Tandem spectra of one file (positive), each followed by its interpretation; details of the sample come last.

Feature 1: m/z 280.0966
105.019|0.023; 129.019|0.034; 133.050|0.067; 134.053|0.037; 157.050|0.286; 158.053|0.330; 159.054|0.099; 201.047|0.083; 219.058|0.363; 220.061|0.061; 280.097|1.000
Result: Best ion formula, uncertain: C18H16OP+. What was isolated is the M+1 isotope of that ion. Observed at 0.0 min.

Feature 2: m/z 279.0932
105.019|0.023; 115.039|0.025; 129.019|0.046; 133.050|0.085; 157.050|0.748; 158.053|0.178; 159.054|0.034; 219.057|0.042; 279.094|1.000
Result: Best ion formula, uncertain: C18H16OP+. Observed at 0.2 min.

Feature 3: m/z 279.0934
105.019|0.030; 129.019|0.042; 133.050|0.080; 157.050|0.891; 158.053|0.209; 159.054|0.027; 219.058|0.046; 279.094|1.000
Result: Best ion formula, uncertain: C18H16OP+. Much of the strong signal is not assigned to this ion. Observed at 0.6 min.

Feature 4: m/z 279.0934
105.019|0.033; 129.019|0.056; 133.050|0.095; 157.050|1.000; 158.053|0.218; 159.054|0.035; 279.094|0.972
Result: Best ion formula, uncertain: C18H16OP+. Much of the strong signal is not assigned to this ion. Observed at 1.9 min.

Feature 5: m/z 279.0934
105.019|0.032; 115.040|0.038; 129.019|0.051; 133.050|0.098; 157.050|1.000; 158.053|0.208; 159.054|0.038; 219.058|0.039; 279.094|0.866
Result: Best ion formula, uncertain: C18H16OP+. Much of the strong signal is not assigned to this ion. Observed at 2.2 min.

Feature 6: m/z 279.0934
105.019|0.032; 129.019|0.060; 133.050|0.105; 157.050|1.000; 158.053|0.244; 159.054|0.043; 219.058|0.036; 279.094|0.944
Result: Best ion formula, uncertain: C18H16OP+. Much of the strong signal is not assigned to this ion. Observed at 3.0 min.

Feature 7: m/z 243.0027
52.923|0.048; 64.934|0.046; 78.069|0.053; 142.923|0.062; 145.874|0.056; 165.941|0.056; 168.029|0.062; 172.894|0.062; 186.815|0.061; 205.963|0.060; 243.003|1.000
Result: Reads as inorganic or metal-containing ion. Observed at 3.3 min.

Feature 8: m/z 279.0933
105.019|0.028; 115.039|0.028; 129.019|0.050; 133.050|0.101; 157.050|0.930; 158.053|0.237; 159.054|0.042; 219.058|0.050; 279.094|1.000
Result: Best ion formula, uncertain: C18H16OP+. Much of the strong signal is not assigned to this ion. Observed at 3.3 min.

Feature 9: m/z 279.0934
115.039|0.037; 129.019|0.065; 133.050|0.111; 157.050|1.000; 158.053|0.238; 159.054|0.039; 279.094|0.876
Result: Best ion formula, uncertain: C18H16OP+. Much of the strong signal is not assigned to this ion. Observed at 4.4 min.

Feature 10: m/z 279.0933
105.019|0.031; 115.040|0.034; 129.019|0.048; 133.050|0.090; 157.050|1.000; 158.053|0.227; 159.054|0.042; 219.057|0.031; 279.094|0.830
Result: Best ion formula, uncertain: C18H16OP+. Much of the strong signal is not assigned to this ion. Observed at 5.1 min.

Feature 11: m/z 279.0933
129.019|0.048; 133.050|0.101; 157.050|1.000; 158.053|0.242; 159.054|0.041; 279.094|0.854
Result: Best ion formula, uncertain: C18H16OP+. Much of the strong signal is not assigned to this ion. Observed at 5.7 min.

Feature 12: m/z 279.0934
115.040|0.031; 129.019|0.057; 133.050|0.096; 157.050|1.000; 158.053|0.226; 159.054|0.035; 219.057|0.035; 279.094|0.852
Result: Best ion formula, uncertain: C18H16OP+. Much of the strong signal is not assigned to this ion. Observed at 6.2 min.

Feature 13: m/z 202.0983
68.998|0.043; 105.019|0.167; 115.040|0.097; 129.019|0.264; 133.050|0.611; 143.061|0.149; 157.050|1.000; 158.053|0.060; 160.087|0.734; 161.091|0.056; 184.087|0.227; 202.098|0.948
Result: Mass differences fit H2O to 184.087, C2H2O to 160.087. Low-mass fragments fit 160.087 C9H10N3+, 143.061 C9H7N2+. No confident formula. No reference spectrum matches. Observed at 6.7 min.

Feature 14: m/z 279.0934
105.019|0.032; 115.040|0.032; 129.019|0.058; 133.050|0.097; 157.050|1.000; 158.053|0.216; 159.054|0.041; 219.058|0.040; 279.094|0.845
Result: Best ion formula, uncertain: C18H16OP+. Much of the strong signal is not assigned to this ion. Observed at 7.0 min.

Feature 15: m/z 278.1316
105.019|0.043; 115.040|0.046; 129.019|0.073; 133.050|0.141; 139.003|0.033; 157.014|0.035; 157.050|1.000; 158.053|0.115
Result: [M+H]+ of C12H20O7, probably Triethyl citrate, CCOC(=O)CC(O)(CC(=O)OCC)C(=O)OCC. What was isolated is the M+1 isotope of that ion. Observed at 7.3 min.

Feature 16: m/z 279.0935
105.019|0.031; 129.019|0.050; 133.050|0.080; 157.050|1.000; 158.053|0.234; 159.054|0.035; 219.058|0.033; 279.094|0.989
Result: Best ion formula, uncertain: C18H16OP+. Much of the strong signal is not assigned to this ion. Observed at 7.3 min.

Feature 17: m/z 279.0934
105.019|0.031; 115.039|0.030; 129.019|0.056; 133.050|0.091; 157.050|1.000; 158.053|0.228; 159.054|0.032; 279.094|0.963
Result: Best ion formula, uncertain: C18H16OP+. Much of the strong signal is not assigned to this ion. Observed at 7.7 min.

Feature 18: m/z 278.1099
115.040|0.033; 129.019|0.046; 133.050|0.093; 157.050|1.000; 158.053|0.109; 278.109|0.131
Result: No confident formula. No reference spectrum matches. Observed at 8.1 min.

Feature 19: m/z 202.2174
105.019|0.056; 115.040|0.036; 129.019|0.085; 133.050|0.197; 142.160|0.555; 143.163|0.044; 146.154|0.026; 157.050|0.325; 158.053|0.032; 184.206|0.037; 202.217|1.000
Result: Likely formula C12H27NO ([M+H]+, ion C12H28NO+). Observed at 8.2 min.

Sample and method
Species: Homo sapiens
MS platform: Q Exactive
Study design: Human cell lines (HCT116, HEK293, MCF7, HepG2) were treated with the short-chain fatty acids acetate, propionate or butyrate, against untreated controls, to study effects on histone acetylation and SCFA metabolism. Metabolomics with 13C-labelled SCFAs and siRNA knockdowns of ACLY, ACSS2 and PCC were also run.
Material: cultured cells
Title: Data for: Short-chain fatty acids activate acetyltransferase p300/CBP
